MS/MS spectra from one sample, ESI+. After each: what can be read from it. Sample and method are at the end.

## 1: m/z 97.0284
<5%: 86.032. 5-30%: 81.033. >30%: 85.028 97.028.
Ion C5H5O2+, likely [M+H]+ of C5H4O2; structure open.

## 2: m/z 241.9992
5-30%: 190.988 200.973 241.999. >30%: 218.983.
Likely inorganic or metal-containing ion.

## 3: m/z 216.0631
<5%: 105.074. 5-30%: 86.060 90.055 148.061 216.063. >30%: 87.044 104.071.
Ranked ion formulas (unconfirmed): C5H15NO6P+ (score 0.78, explains 90%); C10H11NNaO3+ (score 0.11, explains 77%); C7H15KNO4+ (score 0.09, explains 90%). Assuming C5H15NO6P+: peaks explained: 104.071 C4H10NO2+, 90.055 C3H8NO2+, 87.044 C4H7O2+, 86.060 C4H8NO+.

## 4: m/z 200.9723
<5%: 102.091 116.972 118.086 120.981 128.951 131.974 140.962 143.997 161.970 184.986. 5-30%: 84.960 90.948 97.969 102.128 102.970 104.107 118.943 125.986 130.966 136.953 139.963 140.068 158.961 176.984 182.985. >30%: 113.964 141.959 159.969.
Likely inorganic or metal-containing ion.

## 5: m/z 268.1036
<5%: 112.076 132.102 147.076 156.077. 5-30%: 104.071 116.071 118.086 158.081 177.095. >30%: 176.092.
Low-mass fragments fit 158.081 C7H12NO3+, 118.086 C5H12NO2+, 116.071 C5H10NO2+, 104.071 C4H10NO2+.

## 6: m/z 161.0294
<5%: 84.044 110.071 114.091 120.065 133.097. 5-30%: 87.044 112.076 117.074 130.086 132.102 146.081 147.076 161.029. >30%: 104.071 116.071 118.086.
No annotation.

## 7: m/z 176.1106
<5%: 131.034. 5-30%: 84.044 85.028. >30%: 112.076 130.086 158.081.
Unknown.

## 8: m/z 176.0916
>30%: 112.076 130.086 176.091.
Tentatively 2-aminoheptanedioic acid, NC(CCCCC(=O)O)C(=O)O (C7H13NO4, [M+H]+). Class: Carboxylic acids and derivatives.
Ranked candidates for C7H13NO4 [M+H]+: 2-aminoheptanedioic acid, NC(CCCCC(=O)O)C(=O)O: 62% | something else: 38%
Peak formulas, by exact mass: 112.076 C6H10NO+ (loss of CH2O2 + H2O) | 130.086 C6H12NO2+ (loss of CH2O2) | 176.091 C7H14NO4+ precursor

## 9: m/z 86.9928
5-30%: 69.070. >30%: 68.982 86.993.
Likely inorganic or metal-containing ion. A better scan would help confirm this.

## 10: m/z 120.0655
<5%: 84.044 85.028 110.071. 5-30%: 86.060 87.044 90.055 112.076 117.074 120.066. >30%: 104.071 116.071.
Ion formula probably C4H10NO3+. Some main peaks are unassigned, so the spectrum may be mixed.

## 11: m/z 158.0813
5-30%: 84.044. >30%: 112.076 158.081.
Ion formula C7H12NO3+; adduct and structure open. A better scan would help confirm this.
Ranked candidates for C7H13NO4 [M+H-H2O]+: 2-aminoheptanedioic acid, NC(CCCCC(=O)O)C(=O)O: 24% | something else: 76%
Peak formulas, by exact mass: 84.044 C4H6NO+ (loss of C3H6O2) | 112.076 C6H10NO+ (loss of CH2O2) | 158.081 C7H12NO3+ precursor

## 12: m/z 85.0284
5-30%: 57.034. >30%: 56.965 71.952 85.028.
Ion formula probably C4H5O2+. May be an in-source fragment.

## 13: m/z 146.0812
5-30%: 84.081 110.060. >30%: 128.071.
Ion C6H12NO3+, likely [M+H]+ of C6H11NO3; structure open.
Peak formulas, by exact mass: 84.081 C5H10N+ (loss of CH2O3) | 110.060 C6H8NO+ (loss of 2 H2O) | 128.071 C6H10NO2+ (loss of H2O)

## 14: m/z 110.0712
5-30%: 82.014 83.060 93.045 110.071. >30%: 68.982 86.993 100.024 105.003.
Ion formula C5H8N3+; adduct and structure open. May be an in-source fragment. Some main peaks are unassigned, so the spectrum may be mixed.

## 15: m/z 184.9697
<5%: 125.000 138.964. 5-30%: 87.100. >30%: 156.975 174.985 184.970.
Likely inorganic or metal-containing ion.

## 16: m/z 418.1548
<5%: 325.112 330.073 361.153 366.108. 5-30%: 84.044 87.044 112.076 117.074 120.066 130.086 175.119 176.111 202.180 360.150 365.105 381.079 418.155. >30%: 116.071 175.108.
Low-mass fragments fit 130.086 C6H12NO2+, 120.066 C4H10NO3+, 116.071 C5H10NO2+, 112.076 C6H10NO+, 87.044 C4H7O2+, 84.044 C4H6NO+.

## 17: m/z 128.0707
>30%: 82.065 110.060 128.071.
Ion C6H10NO2+, likely [M+H]+ of C6H9NO2; structure open. A better scan would help confirm this.
Peak formulas, by exact mass: 82.065 C5H8N+ (loss of CH2O2) | 110.060 C6H8NO+ (loss of H2O) | 128.071 C6H10NO2+ precursor

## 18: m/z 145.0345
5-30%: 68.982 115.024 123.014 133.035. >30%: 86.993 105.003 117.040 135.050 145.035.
Reads as magnesium adduct ion (MgC4H9O4+).

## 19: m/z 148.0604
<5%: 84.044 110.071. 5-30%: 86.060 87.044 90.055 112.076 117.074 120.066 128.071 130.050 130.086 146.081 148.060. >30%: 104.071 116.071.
Ion formula C5H10NO4+; adduct and structure open.
